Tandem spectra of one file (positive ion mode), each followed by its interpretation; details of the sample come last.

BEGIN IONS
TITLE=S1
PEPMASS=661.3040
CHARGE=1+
70.065 668 C4H8N+
72.081 999 C4H10N+
84.044 280 C4H6NO+
84.081 275 C5H10N+
86.097 925 C5H12N+
173.129 390
201.124 379
301.152 121
398.207 135
400.182 122
455.228 274
497.236 272
499.253 215
661.305 787 C30H46N4NaO11+ (precursor)
END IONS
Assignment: Likely formula C30H46N4O11 ([M+Na]+, ion C30H46N4NaO11+). This scan alone may not settle the call. Estimated probability 0.84. RT = 146 s.
Chance of each structure for C30H46N4O11 [M+Na]+: CC(C)CC(NC(=O)C(NCC(=O)C(O)C(O)C(O)CO)C(C)O)C(=O)NC(Cc1ccccc1)C(=O)N1CCCC1C(=O)O (in silico), p=8% | CC(C)CC(NC(=O)C1CCCN1C(=O)C(NCC(=O)C(O)C(O)C(O)CO)C(C)O)C(=O)NC(Cc1ccccc1)C(=O)O (in silico), p=6% | something else, p=86%

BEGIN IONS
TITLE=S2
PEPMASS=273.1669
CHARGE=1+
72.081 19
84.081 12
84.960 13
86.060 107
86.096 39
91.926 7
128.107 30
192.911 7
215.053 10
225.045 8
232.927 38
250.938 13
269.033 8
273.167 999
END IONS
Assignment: Low-mass fragments fit 86.096 C5H12N+, 86.060 C4H8NO+, 84.081 C5H10N+, 72.081 C4H10N+. RT = 147 s

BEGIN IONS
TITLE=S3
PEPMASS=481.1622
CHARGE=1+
70.065 318 C4H8N+
72.081 815 C4H10N+
86.097 339 C5H12N+
116.070 176 C5H10NO2+
149.060 318 C9H9O2+
165.055 141 C9H9O3+
209.081 202 C11H13O4+
220.133 999 C13H18NO2+
221.136 150
236.128 454 C13H18NO3+
237.159 693 C13H21N2O2+
253.154 625 C13H21N2O3+
401.206 831 C22H29N2O5+ (SO3 lost)
402.210 212
END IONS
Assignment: Likely formula C22H28N2O8S ([M+H]+, ion C22H29N2O8S+). Estimated probability 0.86. RT = 143 s

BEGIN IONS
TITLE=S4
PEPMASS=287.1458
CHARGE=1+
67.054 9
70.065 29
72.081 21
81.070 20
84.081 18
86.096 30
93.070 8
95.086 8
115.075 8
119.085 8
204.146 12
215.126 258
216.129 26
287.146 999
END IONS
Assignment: Low-mass fragments fit 86.096 C5H12N+, 84.081 C5H10N+, 81.070 C6H9+, 72.081 C4H10N+, 70.065 C4H8N+. RT = 146 s

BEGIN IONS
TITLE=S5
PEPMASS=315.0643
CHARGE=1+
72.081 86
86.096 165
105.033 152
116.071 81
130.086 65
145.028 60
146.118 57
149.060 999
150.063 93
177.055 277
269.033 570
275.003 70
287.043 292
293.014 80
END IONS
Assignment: Low-mass fragments fit 116.071 C5H10NO2+, 86.096 C5H12N+, 72.081 C4H10N+. RT = 143 s

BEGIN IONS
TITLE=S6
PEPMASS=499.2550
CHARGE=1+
70.065 518 C4H8N+
72.081 491 C4H10N+
86.096 999 C5H12N+
110.071 219 C5H8N3+
116.070 195 C5H10NO2+
120.081 590 C8H10N+
136.076 579 C8H10NO+
145.029 195 C9H5O2+
156.077 172 C6H10N3O2+
177.055 881 C10H9O3+
234.112 388 C13H16NO3+
236.129 276 C13H18NO3+
283.144 330 C17H19N2O2+
324.228 322 C17H30N3O3+ (C9H5NO3 lost)
END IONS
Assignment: Likely formula C26H34N4O6 ([M+H]+, ion C26H35N4O6+). This scan alone may not settle the call. Estimated probability 0.91. RT = 146 s.
Chance of each structure for C26H34N4O6 [M+H]+: CCC(C)C(NC(=O)C(Cc1ccccc1)NC(=O)C(N)Cc1ccc(O)cc1)C(=O)NCC(=O)O (in silico), p=13% | something else, p=87%

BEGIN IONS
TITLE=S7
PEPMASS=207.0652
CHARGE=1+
73.065 74
84.960 911
91.054 254 C7H7+ (C4H4O4 lost)
102.970 136
105.070 117 C8H9+ (C3H2O4 lost)
119.049 637 C8H7O+ (C3H4O3 lost)
125.986 229
143.997 326
147.044 590 C9H7O2+ (C2H4O2 lost)
148.047 63
175.039 999 C10H7O3+ (CH4O lost)
176.043 118
192.042 204
207.065 498 C11H11O4+ (precursor)
END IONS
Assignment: Tentatively Sinapic acid, COc1cc(C=CC(=O)O)cc(OC)c1O (C11H12O5, [M+H-H2O]+). Likely class: Cinnamic acids and derivatives. Estimated probability 0.66. RT = 145 s.
Chance of each structure for C11H12O5 [M+H-H2O]+: Sinapic acid, COc1cc(C=CC(=O)O)cc(OC)c1O, p=66% | something else, p=34%

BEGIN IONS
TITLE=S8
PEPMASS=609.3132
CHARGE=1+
70.065 999 C4H8N+
72.081 597 C4H10N+
84.081 228 C5H10N+
86.097 964 C5H12N+
110.071 118 C5H8N3+
116.071 562 C5H10NO2+
120.081 512 C8H10N+
136.075 318 C8H10NO+
249.123 119 C13H17N2O3+
263.138 242 C14H19N2O3+
265.155 378 C14H21N2O3+
283.165 124 C14H23N2O4+
293.147 217
609.310 303 C29H45N4O10+ (precursor)
END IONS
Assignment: Ion formula probably C29H45N4O10+. This scan alone may not settle the call. Estimated probability 0.73. RT = 144 s

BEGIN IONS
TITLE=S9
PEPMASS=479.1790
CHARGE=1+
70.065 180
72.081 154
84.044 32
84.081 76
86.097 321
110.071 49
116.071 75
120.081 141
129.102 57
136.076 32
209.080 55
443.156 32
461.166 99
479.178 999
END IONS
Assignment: Candidate ion formulas, none certain: C24H28N2NaO7+ 0.10. Mass differences fit H2O to 461.166. Low-mass fragments fit 120.081 C8H10N+, 116.071 C5H10NO2+, 86.097 C5H12N+, 84.081 C5H10N+, 84.044 C4H6NO+, 72.081 C4H10N+, 70.065 C4H8N+. RT = 145 s

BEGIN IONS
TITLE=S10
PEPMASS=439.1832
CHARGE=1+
70.065 107 C4H8N+
72.081 430 C4H10N+
86.060 196 C4H8NO+
86.096 476 C5H12N+
132.065 557 C5H10NO3+
201.054 999 C12H9O3+
202.057 142
245.149 513
256.060 679 C14H10NO4+ (C10H17NO2 lost)
298.107 244 C17H16NO4+ (C7H11NO2 lost)
323.091 437 C19H15O5+ (C5H12N2O lost)
422.160 336 C24H24NO6+ (NH3 lost)
423.163 119
439.186 695 C24H27N2O6+ (precursor)
END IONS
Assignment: Likely formula C24H26N2O6 ([M+H]+, ion C24H27N2O6+). Estimated probability 0.83. RT = 144 s

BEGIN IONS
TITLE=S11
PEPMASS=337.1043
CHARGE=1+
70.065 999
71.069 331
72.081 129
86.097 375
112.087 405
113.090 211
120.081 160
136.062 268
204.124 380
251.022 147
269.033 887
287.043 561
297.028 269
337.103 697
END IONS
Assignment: Low-mass fragments fit 120.081 C8H10N+, 86.097 C5H12N+, 72.081 C4H10N+, 70.065 C4H8N+. RT = 142 s

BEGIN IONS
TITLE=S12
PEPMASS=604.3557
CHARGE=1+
69.034 142 C4H5O+
70.065 152
72.081 156
86.096 234
87.044 322 C4H7O2+
89.060 999 C4H9O2+
99.044 330 C5H7O2+
111.044 164 C6H7O2+
116.071 81
125.060 97 C7H9O2+
133.086 566 C6H13O3+
155.070 188 C8H11O3+
177.113 146 C8H17O4+
257.090 106
END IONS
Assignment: Ion formula probably C26H54NO14+. Estimated probability 0.81. RT = 144 s

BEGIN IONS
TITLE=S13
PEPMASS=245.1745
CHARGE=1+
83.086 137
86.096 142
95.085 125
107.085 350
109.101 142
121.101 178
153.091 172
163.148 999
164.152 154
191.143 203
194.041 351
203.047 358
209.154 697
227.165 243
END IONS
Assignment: Mass differences fit H2O to 227.165, 2 H2O to 209.154, 3 H2O to 191.143. Low-mass fragments fit 109.101 C8H13+, 95.085 C7H11+, 86.096 C5H12N+, 83.086 C6H11+. RT = 146 s

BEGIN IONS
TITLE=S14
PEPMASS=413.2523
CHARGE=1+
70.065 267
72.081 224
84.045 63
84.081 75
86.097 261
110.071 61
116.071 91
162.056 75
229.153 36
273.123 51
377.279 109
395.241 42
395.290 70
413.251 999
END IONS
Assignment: Mass differences fit H2O to 395.241. Low-mass fragments fit 116.071 C5H10NO2+, 86.097 C5H12N+, 84.081 C5H10N+, 84.045 C4H6NO+, 72.081 C4H10N+, 70.065 C4H8N+. RT = 144 s

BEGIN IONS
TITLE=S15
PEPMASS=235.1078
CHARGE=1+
117.033 17
145.028 162 C9H5O2+ (C3H10N2O lost)
147.092 96 C9H11N2+ (C3H4O3 lost)
161.107 29 C10H13N2+ (C2H2O3 lost)
173.071 27 C10H9N2O+ (C2H6O2 lost)
177.055 631 C10H9O3+ (C2H6N2 lost)
189.102 106 C11H13N2O+ (CH2O2 lost)
191.081 465 C10H11N2O2+ (C2H4O lost)
192.085 54
195.065 71
217.097 663 C12H13N2O2+ (H2O lost)
218.101 97
235.108 999 C12H15N2O3+ (precursor)
END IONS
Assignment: Tentatively 4-(2-hydroxyethyl)-6,7-dimethyl-1H-quinoxaline-2,3-dione, Cc1cc2[nH]c(=O)c(=O)n(CCO)c2cc1C (C12H14N2O3, [M+H]+). Estimated probability 0.60. RT = 143 s.
Chance of each structure for C12H14N2O3 [M+H]+: 4-(2-hydroxyethyl)-6,7-dimethyl-1H-quinoxaline-2,3-dione, Cc1cc2[nH]c(=O)c(=O)n(CCO)c2cc1C, p=60% | 6-methyl-4-morpholin-4-yl-1H-furo[3,4-c]pyridin-3-one, Cc1cc2c(c(N3CCOCC3)n1)C(=O)OC2, p=6% | something else, p=34%

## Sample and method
Species: Mus musculus
MS platform: Q Exactive
Method: C18 UHPLC, Q Exactive, positive mode
Material: feces
Strain: C57BL/6N
Data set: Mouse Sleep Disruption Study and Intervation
Keywords: Sleep Disruption
